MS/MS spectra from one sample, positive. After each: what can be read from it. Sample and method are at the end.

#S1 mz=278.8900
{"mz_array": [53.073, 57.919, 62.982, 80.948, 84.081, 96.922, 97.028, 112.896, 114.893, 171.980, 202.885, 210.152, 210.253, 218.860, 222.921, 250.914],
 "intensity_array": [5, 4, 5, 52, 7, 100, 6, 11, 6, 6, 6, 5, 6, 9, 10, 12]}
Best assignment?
Reads as inorganic or metal-containing ion. Estimated probability 0.80. RT = 16 s

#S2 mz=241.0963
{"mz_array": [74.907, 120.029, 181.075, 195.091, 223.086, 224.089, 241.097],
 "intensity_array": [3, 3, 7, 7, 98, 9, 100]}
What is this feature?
[M+H]+ of C14H12N2O2; best candidate, uncertain: O=C(O)CCc1nccc2c1[nH]c1ccccc12. Likely class: Harmala alkaloids. Estimated probability 0.51. RT = 159 s.
Annotated peaks: 241.097 C14H13N2O2+ precursor; 223.086 C14H11N2O+ loss of H2O; 195.091 C13H11N2+ loss of CH2O2; 181.075 C12H9N2+ loss of C2H4O2
Ranked candidates for C14H12N2O2 [M+H]+: O=C(O)CCc1nccc2c1[nH]c1ccccc12: 51%; 1-[3-(hydroxymethyl)-9H-pyrido[3,4-b]indol-1-yl]ethanone, CC(=O)c1nc(CO)cc2c1[nH]c1ccccc12: 8%; 3-(5H-pyrido[4,3-b]indol-6-yl)propanoic acid, O=C(O)CCc1cccc2c1[nH]c1ccncc12: 3%; none of these: 38%

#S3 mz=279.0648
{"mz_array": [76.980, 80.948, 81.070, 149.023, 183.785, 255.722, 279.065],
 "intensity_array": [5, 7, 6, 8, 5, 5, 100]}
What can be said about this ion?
Best ion formula, uncertain: C17H11O4+. A better scan would help confirm this. RT = 269 s

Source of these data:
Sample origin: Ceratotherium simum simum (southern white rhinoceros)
Acquired on: Q Exactive
Preparation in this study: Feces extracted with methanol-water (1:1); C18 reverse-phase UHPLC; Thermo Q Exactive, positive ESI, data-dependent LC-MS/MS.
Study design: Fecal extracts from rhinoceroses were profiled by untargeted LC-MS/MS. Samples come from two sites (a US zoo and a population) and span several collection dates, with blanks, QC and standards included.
Sample metadata: material: feces; sex: male; method: C18 reverse phase, positive ESI, Q Exactive; health: healthy; extract: methanol-water (1:1)
Project: SD Zoo - Rhino fecal samples 2019
Tags: Rhino, fecal
Accession: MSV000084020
